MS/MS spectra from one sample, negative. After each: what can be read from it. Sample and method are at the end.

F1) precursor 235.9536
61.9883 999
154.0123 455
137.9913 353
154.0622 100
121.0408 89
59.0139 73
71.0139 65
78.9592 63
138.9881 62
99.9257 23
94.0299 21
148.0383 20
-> Unassigned. RT = 451 s Energy setting: 77.

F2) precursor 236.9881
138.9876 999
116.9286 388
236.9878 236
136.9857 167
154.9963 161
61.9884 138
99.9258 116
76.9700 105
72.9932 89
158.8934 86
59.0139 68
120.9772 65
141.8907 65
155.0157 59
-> Reads as inorganic or metal-containing ion. Estimated probability 0.80. The spectrum may be mixed. RT = 446 s Energy setting: 77.

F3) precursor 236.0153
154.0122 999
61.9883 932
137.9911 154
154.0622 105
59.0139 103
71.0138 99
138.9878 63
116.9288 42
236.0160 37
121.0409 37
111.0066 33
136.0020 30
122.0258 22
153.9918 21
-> Likely salt cluster ion: C6H6NO4F3Na-. Estimated probability 0.97. The spectrum may be mixed. RT = 445 s Energy setting: 77.

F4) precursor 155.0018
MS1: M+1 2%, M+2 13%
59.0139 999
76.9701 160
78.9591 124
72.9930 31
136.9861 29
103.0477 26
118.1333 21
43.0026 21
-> Reads as inorganic or metal-containing ion. Estimated probability 0.80. RT = 451 s Energy setting: 77.

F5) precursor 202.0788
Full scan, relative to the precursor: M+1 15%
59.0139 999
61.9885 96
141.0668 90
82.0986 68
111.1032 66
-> Small ions: 141.0668 C6H9N2O2-. RT = 444 s Energy setting: 77.

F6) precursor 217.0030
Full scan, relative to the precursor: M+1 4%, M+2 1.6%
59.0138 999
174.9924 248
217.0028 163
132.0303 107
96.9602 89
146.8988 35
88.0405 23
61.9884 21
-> Mass differences fit C2H2O to 174.9924. Small ions: 59.0138 C2H3O2-. Ranked ion formulas (unconfirmed): C4H11O6P2-, score 0.16. RT = 453 s Energy setting: 77.

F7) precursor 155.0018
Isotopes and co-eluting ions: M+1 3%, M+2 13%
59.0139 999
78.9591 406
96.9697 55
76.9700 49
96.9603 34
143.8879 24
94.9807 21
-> Reads as inorganic or metal-containing ion. Estimated probability 0.80. RT = 456 s Energy setting: 77.

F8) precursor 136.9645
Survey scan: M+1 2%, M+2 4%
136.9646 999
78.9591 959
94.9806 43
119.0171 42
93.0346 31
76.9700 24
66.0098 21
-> Ranked ion formulas (unconfirmed): C3H2ClO4-, score 0.23. RT = 446 s Energy setting: 77.

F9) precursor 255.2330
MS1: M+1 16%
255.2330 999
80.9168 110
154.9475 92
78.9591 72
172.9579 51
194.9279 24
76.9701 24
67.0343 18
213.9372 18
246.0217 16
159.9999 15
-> Ion formula C16H31O2-; adduct and structure open. RT = 452 s Energy setting: 77.

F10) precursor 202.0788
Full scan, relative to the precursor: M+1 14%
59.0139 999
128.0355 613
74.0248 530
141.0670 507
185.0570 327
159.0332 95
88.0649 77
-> Small ions: 141.0670 C6H9N2O2-. RT = 449 s Energy setting: 77.

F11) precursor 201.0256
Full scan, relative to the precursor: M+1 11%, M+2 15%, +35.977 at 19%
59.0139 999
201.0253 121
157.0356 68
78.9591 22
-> Ranked ion formulas (unconfirmed): C5H13O4S2-, score 0.12. RT = 446 s Energy setting: 77.

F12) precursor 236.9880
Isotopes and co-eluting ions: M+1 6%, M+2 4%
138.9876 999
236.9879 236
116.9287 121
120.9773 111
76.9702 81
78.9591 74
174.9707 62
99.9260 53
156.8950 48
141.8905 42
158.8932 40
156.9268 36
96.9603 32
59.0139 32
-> Reads as inorganic or metal-containing ion. Estimated probability 0.80. RT = 456 s Energy setting: 77.

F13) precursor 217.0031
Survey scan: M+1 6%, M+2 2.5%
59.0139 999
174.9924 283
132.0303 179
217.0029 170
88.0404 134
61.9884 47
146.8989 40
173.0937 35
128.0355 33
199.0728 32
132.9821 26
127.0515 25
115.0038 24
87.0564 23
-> Mass differences fit C2H2O to 174.9924. Small ions: 59.0139 C2H3O2-. RT = 448 s Energy setting: 77.

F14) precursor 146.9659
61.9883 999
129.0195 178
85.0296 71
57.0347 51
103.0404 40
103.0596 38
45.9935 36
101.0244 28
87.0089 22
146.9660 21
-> No confident match or formula. RT = 447 s Energy setting: 77.

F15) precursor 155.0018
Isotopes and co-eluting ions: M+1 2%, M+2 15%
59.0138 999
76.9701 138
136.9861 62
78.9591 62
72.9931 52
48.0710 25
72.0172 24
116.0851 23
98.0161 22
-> Reads as inorganic or metal-containing ion. A better scan would help confirm this. Estimated probability 0.78. RT = 446 s Energy setting: 77.

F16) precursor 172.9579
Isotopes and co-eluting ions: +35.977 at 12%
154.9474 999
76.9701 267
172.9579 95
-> Reads as inorganic or metal-containing ion. Estimated probability 0.80. RT = 449 s Energy setting: 77.

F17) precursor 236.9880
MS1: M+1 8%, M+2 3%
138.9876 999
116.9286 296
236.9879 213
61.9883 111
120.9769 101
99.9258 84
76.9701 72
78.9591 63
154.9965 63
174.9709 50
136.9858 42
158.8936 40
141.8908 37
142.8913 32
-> Reads as inorganic or metal-containing ion. Estimated probability 0.80. RT = 451 s Energy setting: 77.

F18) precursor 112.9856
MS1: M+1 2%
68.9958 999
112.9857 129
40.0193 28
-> [M-H]- of C2HF3O2, probably Trifluoroacetic acid, O=C(O)C(F)(F)F. Class: Carboxylic acids and derivatives. Estimated probability 0.82. RT = 448 s Energy setting: 77.
Annotated peaks: 112.9857 = C2F3O2- (precursor) | 68.9958 = CF3- (CO2 lost)
Chance of each structure for C2HF3O2 [M-H]-: 0.82 Trifluoroacetic acid, O=C(O)C(F)(F)F | 0.18 not listed

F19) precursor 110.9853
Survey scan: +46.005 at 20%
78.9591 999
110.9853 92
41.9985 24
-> [M-H]- of CH5O4P, probably Methyl dihydrogen phosphate, COP(=O)(O)O. Class: Organic phosphoric acids and derivatives. Estimated probability 0.80. RT = 449 s Energy setting: 77.
Annotated peaks: 110.9853 = CH4O4P- (precursor) | 78.9591 = O3P- metaphosphate
Chance of each structure for CH5O4P [M-H]-: 0.80 Methyl dihydrogen phosphate, COP(=O)(O)O | 0.20 not listed

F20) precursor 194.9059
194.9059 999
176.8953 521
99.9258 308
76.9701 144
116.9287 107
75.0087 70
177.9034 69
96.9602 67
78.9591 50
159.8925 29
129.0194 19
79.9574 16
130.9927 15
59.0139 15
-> Reads as inorganic or metal-containing ion. Estimated probability 0.80. RT = 454 s Energy setting: 77.

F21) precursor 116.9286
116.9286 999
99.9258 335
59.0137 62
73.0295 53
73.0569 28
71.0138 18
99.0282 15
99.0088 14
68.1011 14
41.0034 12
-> No confident match or formula. RT = 449 s Energy setting: 77.

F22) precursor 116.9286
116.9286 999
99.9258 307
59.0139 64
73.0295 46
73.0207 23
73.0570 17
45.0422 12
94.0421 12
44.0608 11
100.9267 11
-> Not annotated. RT = 454 s Energy setting: 77.

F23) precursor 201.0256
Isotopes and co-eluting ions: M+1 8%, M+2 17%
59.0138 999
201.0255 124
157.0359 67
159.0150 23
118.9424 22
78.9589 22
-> Ranked ion formulas (unconfirmed): C5H13O4S2-, score 0.10. RT = 451 s Energy setting: 77.

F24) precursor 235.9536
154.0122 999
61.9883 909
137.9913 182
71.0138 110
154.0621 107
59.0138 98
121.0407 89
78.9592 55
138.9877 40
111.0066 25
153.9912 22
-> Unknown. RT = 446 s Energy setting: 77.

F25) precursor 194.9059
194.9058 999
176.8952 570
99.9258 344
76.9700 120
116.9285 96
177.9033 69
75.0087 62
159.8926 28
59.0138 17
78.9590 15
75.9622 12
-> Reads as inorganic or metal-containing ion. Estimated probability 0.80. RT = 449 s Energy setting: 77.

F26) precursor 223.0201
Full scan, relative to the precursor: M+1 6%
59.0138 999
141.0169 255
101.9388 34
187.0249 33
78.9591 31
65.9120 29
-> Likely salt cluster ion: C6H9O6Na2-. A better scan would help confirm this. Estimated probability 0.95. RT = 447 s Energy setting: 77.

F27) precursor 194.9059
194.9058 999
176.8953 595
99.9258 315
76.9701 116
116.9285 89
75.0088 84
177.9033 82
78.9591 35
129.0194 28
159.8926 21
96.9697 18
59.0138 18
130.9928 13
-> Reads as inorganic or metal-containing ion. Estimated probability 0.80. RT = 445 s Energy setting: 77.

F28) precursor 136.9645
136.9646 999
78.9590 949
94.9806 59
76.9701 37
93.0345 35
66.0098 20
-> Best ion formula, uncertain: C2H2O5P-. Estimated probability 0.72. RT = 453 s Energy setting: 77.
Annotated peaks: 136.9646 = C2H2O5P- (precursor) | 78.9590 = O3P- (C2H2O2 lost)
Chance of each structure for C2H3O5P [M-H]-: 0.11 O=C1COP(=O)(O)O1 (in silico) | 0.89 not listed

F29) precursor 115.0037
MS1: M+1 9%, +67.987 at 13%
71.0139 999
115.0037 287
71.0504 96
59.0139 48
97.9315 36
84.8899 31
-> Tentatively Fumaric acid, O=C(O)C=CC(=O)O (C4H4O4, [M-H]-). Estimated probability 0.66. RT = 455 s Energy setting: 77.
Annotated peaks: 115.0037 = C4H3O4- (precursor) | 71.0139 = C3H3O2- (CO2 lost) | 59.0139 = C2H3O2- (C2O2 lost)
Chance of each structure for C4H4O4 [M-H]-: 0.66 Fumaric acid, O=C(O)C=CC(=O)O | 0.34 not listed

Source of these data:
Organism: Mus musculus
Acquired on: Thermo orbitrap exploris 240
Material: differentiated brown adipocytes
Treatment: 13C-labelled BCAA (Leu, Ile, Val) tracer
Genotype: control (empty vector)
Time: 24 h
This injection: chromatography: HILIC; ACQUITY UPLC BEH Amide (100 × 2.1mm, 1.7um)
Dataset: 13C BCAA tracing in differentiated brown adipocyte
